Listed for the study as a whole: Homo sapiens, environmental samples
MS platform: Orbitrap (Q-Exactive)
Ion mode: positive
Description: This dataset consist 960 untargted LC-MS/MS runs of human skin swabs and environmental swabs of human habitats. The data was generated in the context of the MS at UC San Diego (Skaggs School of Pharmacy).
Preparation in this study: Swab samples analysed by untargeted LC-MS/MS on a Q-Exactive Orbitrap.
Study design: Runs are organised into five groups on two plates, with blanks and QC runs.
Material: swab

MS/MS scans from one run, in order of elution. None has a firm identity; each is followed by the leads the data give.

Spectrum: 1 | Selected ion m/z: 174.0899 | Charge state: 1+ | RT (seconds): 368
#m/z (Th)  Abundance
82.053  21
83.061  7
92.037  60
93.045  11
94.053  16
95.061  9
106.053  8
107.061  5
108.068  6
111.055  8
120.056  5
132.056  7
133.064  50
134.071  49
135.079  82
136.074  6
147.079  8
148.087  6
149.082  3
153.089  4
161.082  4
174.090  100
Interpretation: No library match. Formula: undetermined. Neutral losses: HCN to 147.079. Small ions: 161.082 C8H9N4+, 134.071 C7H8N3+, 132.056 C7H6N3+, 120.056 C6H6N3+, 107.061 C6H7N2+, 95.061 C5H7N2+.

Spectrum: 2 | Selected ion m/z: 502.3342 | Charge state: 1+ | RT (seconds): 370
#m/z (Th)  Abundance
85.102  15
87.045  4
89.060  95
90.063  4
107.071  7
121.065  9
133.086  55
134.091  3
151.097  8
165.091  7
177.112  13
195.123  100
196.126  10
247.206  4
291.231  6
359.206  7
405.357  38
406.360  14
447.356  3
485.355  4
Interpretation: Ion formula probably C22H44N7O6+. The call may need more than this one scan.

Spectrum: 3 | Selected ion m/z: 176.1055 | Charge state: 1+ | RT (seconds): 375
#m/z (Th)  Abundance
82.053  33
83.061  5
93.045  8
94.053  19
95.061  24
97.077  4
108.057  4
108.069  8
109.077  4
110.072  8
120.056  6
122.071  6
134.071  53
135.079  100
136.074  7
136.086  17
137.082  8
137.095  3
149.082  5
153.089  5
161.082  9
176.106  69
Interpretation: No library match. Formula: undetermined. Small ions: 161.082 C8H9N4+, 149.082 C7H9N4+, 137.082 C6H9N4+, 134.071 C7H8N3+, 122.071 C6H8N3+, 120.056 C6H6N3+, 110.072 C5H8N3+.
